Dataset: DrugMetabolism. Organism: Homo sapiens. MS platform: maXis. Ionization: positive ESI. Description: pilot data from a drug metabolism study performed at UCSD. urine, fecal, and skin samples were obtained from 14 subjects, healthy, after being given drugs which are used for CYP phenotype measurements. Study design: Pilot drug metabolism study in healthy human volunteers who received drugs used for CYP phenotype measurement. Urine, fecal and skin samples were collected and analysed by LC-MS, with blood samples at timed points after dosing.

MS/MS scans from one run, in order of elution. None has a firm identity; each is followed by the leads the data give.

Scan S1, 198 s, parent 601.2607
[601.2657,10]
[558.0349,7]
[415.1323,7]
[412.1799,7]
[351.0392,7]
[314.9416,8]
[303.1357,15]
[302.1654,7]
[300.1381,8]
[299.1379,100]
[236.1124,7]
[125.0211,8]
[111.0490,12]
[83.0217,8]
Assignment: Ion formula probably C33H37N4O7+. This scan alone may not settle the call.
Assigned peaks: m/z 601.2657 C33H37N4O7+ precursor; m/z 302.1654 C20H20N3+; m/z 300.1381 C21H18NO+; m/z 299.1379 C17H19N2O3+; m/z 236.1124 C9H18NO6+

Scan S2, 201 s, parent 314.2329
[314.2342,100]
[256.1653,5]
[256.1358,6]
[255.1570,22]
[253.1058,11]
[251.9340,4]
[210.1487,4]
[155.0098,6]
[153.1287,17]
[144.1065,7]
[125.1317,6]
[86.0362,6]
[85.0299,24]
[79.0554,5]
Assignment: The ion is C17H32NO4+.

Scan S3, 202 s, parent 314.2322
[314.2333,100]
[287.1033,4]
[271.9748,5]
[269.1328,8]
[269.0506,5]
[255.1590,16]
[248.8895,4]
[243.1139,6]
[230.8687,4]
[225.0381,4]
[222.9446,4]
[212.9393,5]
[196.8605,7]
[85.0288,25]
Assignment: Ion formula probably C17H32NO4+.

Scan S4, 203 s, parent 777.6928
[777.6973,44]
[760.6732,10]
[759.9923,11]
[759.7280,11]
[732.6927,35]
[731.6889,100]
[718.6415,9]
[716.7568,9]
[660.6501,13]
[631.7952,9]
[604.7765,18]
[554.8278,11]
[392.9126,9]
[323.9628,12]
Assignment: Ion formula probably C47H94NaO6+. This scan alone may not settle the call.
Assigned peaks: m/z 777.6973 C47H94NaO6+ precursor; m/z 731.6889 C46H92NaO4+ (loss of CH2O2)

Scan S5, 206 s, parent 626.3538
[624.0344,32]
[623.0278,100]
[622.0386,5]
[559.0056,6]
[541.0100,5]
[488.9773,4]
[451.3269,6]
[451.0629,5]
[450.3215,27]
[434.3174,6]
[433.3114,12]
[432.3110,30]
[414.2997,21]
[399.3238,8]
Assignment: Ion formula probably C32H52NO11+. Much of the strong signal is not assigned to this ion.

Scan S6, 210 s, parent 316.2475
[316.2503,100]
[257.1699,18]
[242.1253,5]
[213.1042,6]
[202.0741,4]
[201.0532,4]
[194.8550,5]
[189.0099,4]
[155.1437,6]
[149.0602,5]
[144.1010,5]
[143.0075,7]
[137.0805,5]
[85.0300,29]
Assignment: The ion is C17H34NO4+.

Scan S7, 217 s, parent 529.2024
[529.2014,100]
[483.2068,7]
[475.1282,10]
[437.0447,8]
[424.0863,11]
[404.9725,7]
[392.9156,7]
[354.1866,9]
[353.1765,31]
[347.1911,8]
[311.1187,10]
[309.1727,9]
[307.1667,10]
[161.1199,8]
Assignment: The ion is C26H34NaO10+. This scan alone may not settle the call.

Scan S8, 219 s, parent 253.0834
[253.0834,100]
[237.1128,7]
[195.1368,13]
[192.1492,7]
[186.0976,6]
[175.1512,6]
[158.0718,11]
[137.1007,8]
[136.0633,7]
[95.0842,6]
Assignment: The ion is C14H14NaO3+. This ion alone may not settle the call.

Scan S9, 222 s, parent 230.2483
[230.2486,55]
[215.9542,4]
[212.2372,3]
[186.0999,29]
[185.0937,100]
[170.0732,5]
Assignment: Ion formula probably C14H32NO+. This scan alone may not settle the call. Much of the strong signal is not assigned to this ion.

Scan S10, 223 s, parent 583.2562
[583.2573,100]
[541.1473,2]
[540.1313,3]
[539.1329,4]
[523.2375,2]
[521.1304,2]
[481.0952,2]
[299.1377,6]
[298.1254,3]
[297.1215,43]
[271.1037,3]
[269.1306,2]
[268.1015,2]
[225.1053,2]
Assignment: Ion formula probably C33H35N4O6+.
Assigned peaks: m/z 583.2573 C33H35N4O6+ precursor; m/z 299.1377 C17H19N2O3+; m/z 297.1215 C17H17N2O3+; m/z 269.1306 C21H17+; m/z 225.1053 C7H17N2O6+

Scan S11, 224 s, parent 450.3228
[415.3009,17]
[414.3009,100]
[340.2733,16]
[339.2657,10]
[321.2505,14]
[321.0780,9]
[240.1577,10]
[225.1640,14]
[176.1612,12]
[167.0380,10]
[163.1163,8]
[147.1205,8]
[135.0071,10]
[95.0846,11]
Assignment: [M+H]+ of C26H43NO5; best candidate, uncertain: glycodeoxycholic acid, CC(CCC(=O)NCC(=O)O)C1CCC2C3CCC4CC(O)CCC4(C)C3CC(O)C12C. Likely class: Steroids and steroid derivatives.
Chance of each structure for C26H43NO5 [M+H]+: glycodeoxycholic acid, CC(CCC(=O)NCC(=O)O)C1CCC2C3CCC4CC(O)CCC4(C)C3CC(O)C12C (56%); Glycohyodeoxycholic acid, CC(CCC(=O)NCC(=O)O)C1CCC2C3CC(O)C4CC(O)CCC4(C)C3CCC12C (5%); not listed (39%)
Assigned peaks: m/z 414.3009 C26H40NO3+ (loss of 2 H2O); m/z 339.2657 C24H35O+; m/z 240.1577 C13H22NO3+; m/z 225.1640 C17H21+; m/z 95.0846 C7H11+

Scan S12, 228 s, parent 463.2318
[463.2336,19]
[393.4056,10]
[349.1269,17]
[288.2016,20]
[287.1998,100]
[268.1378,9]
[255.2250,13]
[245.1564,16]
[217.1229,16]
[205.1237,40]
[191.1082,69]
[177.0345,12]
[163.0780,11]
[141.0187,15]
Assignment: The ion is C25H35O8+. This scan alone may not settle the call.

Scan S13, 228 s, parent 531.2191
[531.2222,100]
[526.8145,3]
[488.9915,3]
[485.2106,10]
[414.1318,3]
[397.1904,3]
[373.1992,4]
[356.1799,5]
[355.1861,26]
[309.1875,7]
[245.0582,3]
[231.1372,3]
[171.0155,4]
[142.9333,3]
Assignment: Ion formula probably C26H36NaO10+. This scan alone may not settle the call.
Assigned peaks: m/z 531.2222 C26H36NaO10+ precursor; m/z 485.2106 C25H34NaO8+ (loss of CH2O2); m/z 355.1861 C20H28NaO4+; m/z 309.1875 C14H29O7+; m/z 231.1372 C15H19O2+

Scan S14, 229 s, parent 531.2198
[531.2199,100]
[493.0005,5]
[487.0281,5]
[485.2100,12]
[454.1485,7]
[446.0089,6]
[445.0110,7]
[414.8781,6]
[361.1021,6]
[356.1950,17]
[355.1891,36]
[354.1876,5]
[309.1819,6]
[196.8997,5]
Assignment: Ion formula probably C26H36NaO10+.
Assigned peaks: m/z 531.2199 C26H36NaO10+ precursor; m/z 485.2100 C25H34NaO8+ (loss of CH2O2)

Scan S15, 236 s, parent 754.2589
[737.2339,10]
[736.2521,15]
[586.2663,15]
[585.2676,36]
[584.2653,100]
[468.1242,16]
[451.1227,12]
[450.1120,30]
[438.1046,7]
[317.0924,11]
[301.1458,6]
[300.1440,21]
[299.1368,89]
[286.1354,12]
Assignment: Candidate ion formulas, none certain: C40H40N3O12+, score 0.34.

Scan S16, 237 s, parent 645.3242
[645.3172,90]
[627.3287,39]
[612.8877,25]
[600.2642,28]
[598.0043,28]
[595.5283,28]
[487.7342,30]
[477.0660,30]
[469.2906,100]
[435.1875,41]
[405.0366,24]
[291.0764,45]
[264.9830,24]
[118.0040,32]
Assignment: Ion formula probably C33H50NaO11+. This scan alone may not settle the call.

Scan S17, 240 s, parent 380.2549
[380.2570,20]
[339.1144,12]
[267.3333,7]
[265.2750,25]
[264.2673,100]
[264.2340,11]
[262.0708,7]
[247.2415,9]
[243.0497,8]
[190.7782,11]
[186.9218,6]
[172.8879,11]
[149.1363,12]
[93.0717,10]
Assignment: The ion is C18H39NO5P+.

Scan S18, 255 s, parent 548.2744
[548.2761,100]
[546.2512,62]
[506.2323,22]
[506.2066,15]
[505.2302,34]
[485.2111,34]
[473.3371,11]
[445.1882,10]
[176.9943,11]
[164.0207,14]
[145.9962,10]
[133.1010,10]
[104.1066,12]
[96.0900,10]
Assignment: Ion formula probably C27H44NNaO7P+. This scan alone may not settle the call.

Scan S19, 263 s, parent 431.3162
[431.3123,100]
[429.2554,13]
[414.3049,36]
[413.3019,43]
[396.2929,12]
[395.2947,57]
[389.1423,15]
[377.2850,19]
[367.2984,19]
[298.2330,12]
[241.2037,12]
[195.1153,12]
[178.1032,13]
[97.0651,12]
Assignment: The ion is C27H43O4+.

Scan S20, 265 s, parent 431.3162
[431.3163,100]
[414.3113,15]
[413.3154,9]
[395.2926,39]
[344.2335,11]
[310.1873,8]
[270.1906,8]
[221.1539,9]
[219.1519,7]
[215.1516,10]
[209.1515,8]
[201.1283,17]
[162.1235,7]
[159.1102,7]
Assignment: Ion formula probably C27H43O4+.

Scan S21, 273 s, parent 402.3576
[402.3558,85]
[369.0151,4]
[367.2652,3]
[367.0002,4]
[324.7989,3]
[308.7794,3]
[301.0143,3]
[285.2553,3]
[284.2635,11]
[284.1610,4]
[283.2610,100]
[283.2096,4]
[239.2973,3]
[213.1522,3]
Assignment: [M]+ of C23H48NO4; a weak lead is 2-hexadecanoyloxyethyl-bis(2-hydroxyethyl)-methylazanium, CCCCCCCCCCCCCCCC(=O)OCC[N+](C)(CCO)CCO or something close to it. This scan alone may not settle the call.
Chance of each structure: 2-hexadecanoyloxyethyl-bis(2-hydroxyethyl)-methylazanium, CCCCCCCCCCCCCCCC(=O)OCC[N+](C)(CCO)CCO as [M]+ (64%); 2-[2-[2-(methylamino)ethoxy]ethoxy]ethyl hexadecanoate, CCCCCCCCCCCCCCCC(=O)OCCOCCOCCNC as [M+H]+ (3%); not listed (33%)
Assigned peaks: m/z 402.3558 C23H48NO4+ precursor; m/z 283.2610 C18H35O2+

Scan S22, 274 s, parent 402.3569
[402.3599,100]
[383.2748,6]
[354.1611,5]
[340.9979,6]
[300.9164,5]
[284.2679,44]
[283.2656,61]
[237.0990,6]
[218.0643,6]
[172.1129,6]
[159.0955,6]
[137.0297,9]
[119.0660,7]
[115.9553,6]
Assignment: The ion is C23H48NO4+. This scan alone may not settle the call.

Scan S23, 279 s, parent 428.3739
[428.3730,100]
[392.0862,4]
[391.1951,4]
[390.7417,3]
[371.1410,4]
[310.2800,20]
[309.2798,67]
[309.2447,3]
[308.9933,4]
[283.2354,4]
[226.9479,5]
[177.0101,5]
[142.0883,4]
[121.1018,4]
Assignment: Ion formula probably C25H50NO4+. This scan alone may not settle the call.
Assigned peaks: m/z 428.3730 C25H50NO4+ precursor; m/z 309.2798 C20H37O2+; m/z 121.1018 C9H13+

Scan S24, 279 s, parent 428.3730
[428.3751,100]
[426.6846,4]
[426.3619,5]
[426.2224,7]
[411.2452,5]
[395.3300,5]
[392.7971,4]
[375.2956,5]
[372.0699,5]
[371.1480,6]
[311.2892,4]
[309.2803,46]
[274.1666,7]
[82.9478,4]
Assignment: Ion formula probably C25H50NO4+.
Assigned peaks: m/z 428.3751 C25H50NO4+ precursor; m/z 309.2803 C20H37O2+

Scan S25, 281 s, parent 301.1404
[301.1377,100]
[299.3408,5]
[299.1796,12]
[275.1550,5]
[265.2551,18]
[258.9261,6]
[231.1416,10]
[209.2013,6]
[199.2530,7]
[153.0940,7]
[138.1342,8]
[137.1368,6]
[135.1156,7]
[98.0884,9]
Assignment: Ion formula probably C16H22NaO4+. This scan alone may not settle the call.

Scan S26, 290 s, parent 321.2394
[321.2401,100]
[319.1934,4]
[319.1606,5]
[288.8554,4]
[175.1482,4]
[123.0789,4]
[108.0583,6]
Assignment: Ion formula probably C20H33O3+. This scan alone may not settle the call.

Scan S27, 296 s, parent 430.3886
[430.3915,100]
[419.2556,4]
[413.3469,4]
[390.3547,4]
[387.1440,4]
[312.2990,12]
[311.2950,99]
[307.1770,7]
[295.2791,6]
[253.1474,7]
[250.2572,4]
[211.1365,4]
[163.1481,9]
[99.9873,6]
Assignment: Ion formula probably C25H52NO4+. This scan alone may not settle the call.
Assigned peaks: m/z 430.3915 C25H52NO4+ precursor; m/z 311.2950 C20H39O2+; m/z 163.1481 C12H19+

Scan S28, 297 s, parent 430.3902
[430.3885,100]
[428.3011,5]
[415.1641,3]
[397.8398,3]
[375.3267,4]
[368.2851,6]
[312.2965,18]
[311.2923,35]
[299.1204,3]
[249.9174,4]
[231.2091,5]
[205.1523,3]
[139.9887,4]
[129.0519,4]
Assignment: Ion formula probably C25H52NO4+. This scan alone may not settle the call.

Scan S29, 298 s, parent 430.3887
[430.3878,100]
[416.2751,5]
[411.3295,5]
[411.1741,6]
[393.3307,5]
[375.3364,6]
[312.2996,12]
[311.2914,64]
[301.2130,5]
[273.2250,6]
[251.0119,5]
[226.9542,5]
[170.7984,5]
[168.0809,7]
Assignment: Ion formula probably C25H52NO4+.
Assigned peaks: m/z 430.3878 C25H52NO4+ precursor; m/z 311.2914 C20H39O2+
